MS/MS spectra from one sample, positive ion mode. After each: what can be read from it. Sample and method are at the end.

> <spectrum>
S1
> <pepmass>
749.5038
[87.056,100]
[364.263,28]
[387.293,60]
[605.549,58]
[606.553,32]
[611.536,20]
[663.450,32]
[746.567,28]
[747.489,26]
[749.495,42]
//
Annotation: Fragments with one fitting formula: 87.056 C3H7N2O+. Retention time: 781 s.

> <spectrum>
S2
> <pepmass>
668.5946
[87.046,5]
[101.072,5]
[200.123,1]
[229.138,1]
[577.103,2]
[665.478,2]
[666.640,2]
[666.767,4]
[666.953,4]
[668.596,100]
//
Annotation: Ion formula C42H79NNaO3+; adduct and structure open. This ion alone may not settle the call. Retention time: 864 s.

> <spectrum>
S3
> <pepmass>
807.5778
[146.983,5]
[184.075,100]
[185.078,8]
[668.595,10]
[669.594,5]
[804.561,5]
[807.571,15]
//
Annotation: Probably PC 38:6, C46H80NO8P, as [M+H]+. The selected precursor is its M+1 isotope peak. Retention time: 868 s.

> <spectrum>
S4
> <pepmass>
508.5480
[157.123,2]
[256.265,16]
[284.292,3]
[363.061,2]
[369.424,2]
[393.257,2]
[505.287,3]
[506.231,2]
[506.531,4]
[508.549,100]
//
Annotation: Ion formula probably C34H70NO+. Retention time: 779 s.

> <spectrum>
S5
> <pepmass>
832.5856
[184.076,100]
[645.480,13]
[646.492,11] = C35H69NO7P+
[667.540,13]
[668.537,10]
[769.470,12]
[828.558,22]
[829.555,22]
[830.562,15]
[832.587,49] = C48H83NO8P+ (precursor)
//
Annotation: Ion C48H83NO8P+, likely [M+H]+ of C48H82NO8P; structure open. Likely class: Glycerophospholipids. Retention time: 835 s.

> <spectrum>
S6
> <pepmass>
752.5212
[146.982,32]
[184.075,100] = C5H15NO4P+
[387.294,20] = C25H39O3+
[547.471,15]
[569.455,36]
[573.482,15]
[693.444,13]
[697.479,18] = C39H70O8P+
[750.540,20]
[752.529,71] = C42H75NO8P+ (precursor)
//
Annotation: Ion C42H75NO8P+, likely [M+H]+ of C42H74NO8P; structure open. Likely class: Glycerophospholipids. Retention time: 767 s.

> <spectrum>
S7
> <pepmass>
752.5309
[86.096,17] = C5H12N+
[146.984,46] = C4H4O4P+
[184.075,100]
[387.289,40] = C25H39O3+
[547.480,17] = C35H63O4+
[569.461,37]
[611.544,17] = C41H71O3+
[693.448,20] = C39H66O8P+
[697.472,15]
[750.546,38]
//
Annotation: Tentatively the lipid PC 34:5 (C42H74NO8P, [M+H]+). A better scan would help confirm this. Retention time: 768 s.

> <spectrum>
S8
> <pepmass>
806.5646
[146.982,8]
[184.074,100] = C5H15NO4P+
[667.463,4]
[667.526,32]
[668.529,21]
[749.511,6] = C43H74O8P+
[804.566,6]
[806.568,28] = C46H81NO8P+ (precursor)
//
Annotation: Ion formula probably C46H81NO8P+. Retention time: 835 s.

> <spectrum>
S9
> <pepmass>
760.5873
[125.001,6] = C2H6O4P+
[146.983,6]
[184.075,100] = C5H15NO4P+
[185.077,9]
[756.996,6]
[757.505,6]
[757.558,7]
[760.588,39] = C42H83NO8P+ (precursor)
//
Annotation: Probably PC 34:1, C42H82NO8P, as [M+H]+. A better scan would help confirm this. Retention time: 837 s.

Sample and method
Sample origin: Mus musculus
MS platform: maXis
Preparation in this study: Tissue and biofluid extracts analysed by LC-MS/MS on a Bruker maXis qTOF; dilution series and pooled mixes included as quality controls.
Study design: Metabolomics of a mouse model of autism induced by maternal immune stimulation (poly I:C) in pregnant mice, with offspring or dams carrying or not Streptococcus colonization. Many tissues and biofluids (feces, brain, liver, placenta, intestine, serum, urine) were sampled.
This injection: treatment: poly I:C, Streptococcus; material: fetal brain
Project: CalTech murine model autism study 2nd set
